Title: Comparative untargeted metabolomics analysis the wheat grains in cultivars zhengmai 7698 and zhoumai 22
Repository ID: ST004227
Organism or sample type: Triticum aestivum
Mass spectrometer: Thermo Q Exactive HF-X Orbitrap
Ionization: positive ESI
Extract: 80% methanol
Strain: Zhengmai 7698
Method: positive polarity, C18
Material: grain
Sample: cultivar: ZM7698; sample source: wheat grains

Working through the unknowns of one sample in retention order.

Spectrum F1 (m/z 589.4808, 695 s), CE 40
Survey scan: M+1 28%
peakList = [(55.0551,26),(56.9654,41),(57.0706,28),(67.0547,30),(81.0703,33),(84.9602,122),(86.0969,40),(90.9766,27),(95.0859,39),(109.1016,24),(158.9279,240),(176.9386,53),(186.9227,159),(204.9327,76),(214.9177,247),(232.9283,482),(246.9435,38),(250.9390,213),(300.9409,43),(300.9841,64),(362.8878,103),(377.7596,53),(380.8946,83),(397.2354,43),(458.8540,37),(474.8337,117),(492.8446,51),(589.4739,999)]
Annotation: Small ions: 109.1016 C8H13+, 95.0859 C7H11+, 86.0969 C5H12N+, 81.0703 C6H9+, 67.0547 C5H7+, 57.0706 C4H9+, 55.0551 C4H7+. No formula scored well. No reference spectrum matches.

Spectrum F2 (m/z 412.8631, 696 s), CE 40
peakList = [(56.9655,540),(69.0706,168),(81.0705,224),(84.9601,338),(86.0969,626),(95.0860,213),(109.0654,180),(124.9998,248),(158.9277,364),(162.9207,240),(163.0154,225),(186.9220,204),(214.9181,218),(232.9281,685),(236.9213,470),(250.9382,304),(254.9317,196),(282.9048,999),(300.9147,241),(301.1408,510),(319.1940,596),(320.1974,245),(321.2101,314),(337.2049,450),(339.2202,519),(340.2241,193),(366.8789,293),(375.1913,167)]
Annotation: Small ions: 109.0654 C7H9O+, 95.0860 C7H11+, 86.0969 C5H12N+, 81.0705 C6H9+, 69.0706 C5H9+. No formula scored well. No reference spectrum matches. The spectrum may be mixed.

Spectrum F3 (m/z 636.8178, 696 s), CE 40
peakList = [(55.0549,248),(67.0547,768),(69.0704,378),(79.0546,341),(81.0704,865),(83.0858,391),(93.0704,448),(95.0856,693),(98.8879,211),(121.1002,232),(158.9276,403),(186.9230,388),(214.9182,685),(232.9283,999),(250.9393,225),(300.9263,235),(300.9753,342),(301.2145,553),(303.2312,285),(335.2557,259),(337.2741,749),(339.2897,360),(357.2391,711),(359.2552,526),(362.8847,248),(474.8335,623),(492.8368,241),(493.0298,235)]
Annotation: Small ions: 95.0856 C7H11+, 93.0704 C7H9+, 83.0858 C6H11+, 81.0704 C6H9+, 79.0546 C6H7+, 69.0704 C5H9+, 67.0547 C5H7+, 55.0549 C4H7+. No formula scored well. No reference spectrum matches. The spectrum may be mixed.

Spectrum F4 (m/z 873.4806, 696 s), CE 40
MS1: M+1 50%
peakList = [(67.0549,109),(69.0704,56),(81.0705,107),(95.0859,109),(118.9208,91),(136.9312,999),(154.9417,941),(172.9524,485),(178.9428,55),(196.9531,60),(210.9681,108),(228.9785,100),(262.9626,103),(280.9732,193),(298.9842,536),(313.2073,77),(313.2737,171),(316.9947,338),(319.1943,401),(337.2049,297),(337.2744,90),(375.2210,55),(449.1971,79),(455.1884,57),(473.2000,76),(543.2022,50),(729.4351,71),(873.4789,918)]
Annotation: Small ions: 95.0859 C7H11+, 81.0705 C6H9+, 69.0704 C5H9+, 67.0549 C5H7+. No formula scored well. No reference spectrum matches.

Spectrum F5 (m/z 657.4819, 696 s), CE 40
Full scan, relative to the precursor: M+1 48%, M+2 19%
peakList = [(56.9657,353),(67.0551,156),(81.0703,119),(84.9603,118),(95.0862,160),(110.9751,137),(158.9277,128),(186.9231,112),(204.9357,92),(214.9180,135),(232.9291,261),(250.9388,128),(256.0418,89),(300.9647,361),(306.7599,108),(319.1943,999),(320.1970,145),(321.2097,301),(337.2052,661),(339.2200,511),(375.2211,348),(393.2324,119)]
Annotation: Small ions: 95.0862 C7H11+, 81.0703 C6H9+, 67.0551 C5H7+. No formula scored well. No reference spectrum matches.

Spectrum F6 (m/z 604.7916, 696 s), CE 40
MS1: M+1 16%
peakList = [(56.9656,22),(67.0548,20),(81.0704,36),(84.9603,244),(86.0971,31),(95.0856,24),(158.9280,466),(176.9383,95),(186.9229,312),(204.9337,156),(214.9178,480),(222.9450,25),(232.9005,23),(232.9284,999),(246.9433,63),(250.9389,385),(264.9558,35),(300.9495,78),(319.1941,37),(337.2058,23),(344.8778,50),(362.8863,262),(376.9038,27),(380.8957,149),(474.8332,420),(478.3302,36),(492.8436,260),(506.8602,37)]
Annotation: Reads as inorganic or metal-containing ion. (p = 0.80)

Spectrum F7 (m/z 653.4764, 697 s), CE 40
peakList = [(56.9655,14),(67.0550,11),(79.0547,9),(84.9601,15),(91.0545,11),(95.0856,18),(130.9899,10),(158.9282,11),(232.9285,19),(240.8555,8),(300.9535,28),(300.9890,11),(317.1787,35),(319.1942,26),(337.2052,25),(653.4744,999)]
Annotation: Small ions: 95.0856 C7H11+, 91.0545 C7H7+, 79.0547 C6H7+, 67.0550 C5H7+. No formula scored well. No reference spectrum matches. The spectrum may be mixed.

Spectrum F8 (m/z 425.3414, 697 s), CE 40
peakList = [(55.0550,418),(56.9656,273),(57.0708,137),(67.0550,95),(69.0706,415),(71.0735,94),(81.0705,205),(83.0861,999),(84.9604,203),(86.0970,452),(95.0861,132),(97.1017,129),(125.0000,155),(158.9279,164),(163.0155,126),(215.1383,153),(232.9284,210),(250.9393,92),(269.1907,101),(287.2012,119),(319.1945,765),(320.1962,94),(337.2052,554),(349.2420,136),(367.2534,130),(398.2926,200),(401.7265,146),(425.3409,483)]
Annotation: Small ions: 97.1017 C7H13+, 95.0861 C7H11+, 86.0970 C5H12N+, 83.0861 C6H11+, 81.0705 C6H9+, 69.0706 C5H9+, 57.0708 C4H9+, 55.0550 C4H7+. No formula scored well. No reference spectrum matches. The spectrum may be mixed.

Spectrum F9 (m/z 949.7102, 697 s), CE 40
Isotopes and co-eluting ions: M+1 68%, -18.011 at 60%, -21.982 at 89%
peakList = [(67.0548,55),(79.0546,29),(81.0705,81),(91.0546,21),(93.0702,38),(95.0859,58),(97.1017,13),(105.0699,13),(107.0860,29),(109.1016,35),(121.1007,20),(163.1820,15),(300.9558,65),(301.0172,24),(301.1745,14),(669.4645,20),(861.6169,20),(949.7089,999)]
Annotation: Small ions: 109.1016 C8H13+, 107.0860 C8H11+, 95.0859 C7H11+, 93.0702 C7H9+, 91.0546 C7H7+, 81.0705 C6H9+, 79.0546 C6H7+, 67.0548 C5H7+. No formula scored well. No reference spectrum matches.

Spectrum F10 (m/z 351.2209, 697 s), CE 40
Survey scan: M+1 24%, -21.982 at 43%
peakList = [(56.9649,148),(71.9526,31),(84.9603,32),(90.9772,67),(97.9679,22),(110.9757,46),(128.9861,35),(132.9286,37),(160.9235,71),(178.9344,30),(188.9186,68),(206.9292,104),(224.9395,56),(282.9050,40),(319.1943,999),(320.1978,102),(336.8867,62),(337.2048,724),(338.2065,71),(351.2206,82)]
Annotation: No formula scored well. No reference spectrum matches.

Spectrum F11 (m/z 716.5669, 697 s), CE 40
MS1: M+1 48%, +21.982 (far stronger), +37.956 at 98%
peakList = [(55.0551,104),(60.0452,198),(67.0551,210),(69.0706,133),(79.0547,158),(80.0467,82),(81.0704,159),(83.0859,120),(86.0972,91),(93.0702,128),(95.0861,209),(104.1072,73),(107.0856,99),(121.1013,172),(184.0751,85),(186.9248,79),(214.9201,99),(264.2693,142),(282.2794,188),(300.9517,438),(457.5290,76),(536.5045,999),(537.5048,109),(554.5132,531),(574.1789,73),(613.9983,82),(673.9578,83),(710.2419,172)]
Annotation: Losses from the precursor: C6H12O6 to 536.5045. Peaks explained: 554.5132 C34H68NO4+, 536.5045 C34H66NO3+. C40H78NO9+; most likely C40H77NO9 as [M+H]+. No structure assigned. Class: Sphingolipids. (p = 0.81)

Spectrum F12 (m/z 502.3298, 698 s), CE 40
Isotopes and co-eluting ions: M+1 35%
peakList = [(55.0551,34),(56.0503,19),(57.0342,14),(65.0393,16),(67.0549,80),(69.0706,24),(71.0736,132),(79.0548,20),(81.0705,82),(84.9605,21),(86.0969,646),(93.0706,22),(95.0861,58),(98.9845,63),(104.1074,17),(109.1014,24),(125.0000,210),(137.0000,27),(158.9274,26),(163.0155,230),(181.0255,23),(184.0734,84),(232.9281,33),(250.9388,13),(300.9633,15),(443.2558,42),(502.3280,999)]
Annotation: Fragments: 163.0155 C5H8O4P+, 125.0000 C2H6O4P+, 86.0969 C5H12N+. C26H49NO6P+; most likely C26H48NO6P as [M+H]+. No structure assigned. Class: Glycerophospholipids. (p = 0.72)

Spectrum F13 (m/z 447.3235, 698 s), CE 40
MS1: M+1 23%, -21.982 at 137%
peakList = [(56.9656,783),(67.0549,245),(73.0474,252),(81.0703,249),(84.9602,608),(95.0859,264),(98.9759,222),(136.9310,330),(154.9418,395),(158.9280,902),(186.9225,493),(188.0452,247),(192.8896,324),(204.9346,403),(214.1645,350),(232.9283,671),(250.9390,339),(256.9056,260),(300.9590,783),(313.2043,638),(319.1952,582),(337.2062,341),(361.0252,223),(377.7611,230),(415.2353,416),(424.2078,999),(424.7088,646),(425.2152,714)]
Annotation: Best ion formula, uncertain: C29H44NaO2+. Another ion of the same compound would help confirm this. Some main peaks are unassigned, so the spectrum may be mixed.

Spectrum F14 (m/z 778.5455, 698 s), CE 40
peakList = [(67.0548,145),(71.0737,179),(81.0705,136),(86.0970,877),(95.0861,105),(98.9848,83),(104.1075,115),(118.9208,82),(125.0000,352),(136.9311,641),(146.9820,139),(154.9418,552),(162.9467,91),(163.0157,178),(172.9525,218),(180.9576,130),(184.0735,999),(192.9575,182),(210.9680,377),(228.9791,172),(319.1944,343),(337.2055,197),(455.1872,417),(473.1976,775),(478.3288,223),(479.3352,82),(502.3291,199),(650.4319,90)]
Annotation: Small ions: 104.1075 C5H14NO+, 95.0861 C7H11+, 86.0970 C5H12N+, 81.0705 C6H9+, 67.0548 C5H7+. No formula scored well. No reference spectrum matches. The spectrum may be mixed.

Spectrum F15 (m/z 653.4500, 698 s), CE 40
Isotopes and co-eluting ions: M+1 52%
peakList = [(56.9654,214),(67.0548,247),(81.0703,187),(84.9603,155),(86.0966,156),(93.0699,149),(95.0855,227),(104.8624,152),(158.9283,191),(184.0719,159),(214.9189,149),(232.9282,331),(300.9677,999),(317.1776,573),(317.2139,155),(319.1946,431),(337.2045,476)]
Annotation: Small ions: 95.0855 C7H11+, 93.0699 C7H9+, 86.0966 C5H12N+, 81.0703 C6H9+, 67.0548 C5H7+. No formula scored well. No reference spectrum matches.

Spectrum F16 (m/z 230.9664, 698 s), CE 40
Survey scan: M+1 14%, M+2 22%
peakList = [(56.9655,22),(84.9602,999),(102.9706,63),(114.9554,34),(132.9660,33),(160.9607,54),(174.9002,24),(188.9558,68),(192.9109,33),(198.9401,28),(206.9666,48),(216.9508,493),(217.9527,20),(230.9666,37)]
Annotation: Reads as inorganic or metal-containing ion. (p = 0.80)

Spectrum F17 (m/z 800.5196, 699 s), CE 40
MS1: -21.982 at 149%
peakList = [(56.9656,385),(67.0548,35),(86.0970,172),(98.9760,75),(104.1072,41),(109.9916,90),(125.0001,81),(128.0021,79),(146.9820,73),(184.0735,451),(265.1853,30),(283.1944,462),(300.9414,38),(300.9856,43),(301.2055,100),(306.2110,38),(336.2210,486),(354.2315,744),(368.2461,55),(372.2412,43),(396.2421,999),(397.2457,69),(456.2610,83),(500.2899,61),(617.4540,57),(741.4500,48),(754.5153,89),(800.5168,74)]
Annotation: Tentatively the lipid PC 36:6 (C44H76NO8P, [M+Na]+). Another ion of the same compound would help confirm this. (p = 0.54)

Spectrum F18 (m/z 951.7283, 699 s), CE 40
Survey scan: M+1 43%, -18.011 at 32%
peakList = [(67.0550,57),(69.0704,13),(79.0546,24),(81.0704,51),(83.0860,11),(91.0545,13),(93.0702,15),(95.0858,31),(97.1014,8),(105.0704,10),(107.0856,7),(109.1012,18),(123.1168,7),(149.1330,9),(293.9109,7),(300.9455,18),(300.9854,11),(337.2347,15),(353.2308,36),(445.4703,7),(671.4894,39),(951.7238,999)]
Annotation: Assigned ions: 353.2308 C18H34NaO5+, 109.1012 C8H13+, 95.0858 C7H11+, 81.0704 C6H9+, 79.0546 C6H7+, 67.0550 C5H7+. Best ion formula, uncertain: C57H100NaO9+.

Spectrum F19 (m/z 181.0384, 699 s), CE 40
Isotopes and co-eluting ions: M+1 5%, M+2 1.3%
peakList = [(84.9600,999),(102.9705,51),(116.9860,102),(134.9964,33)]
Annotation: Reads as inorganic or metal-containing ion. (p = 0.80)
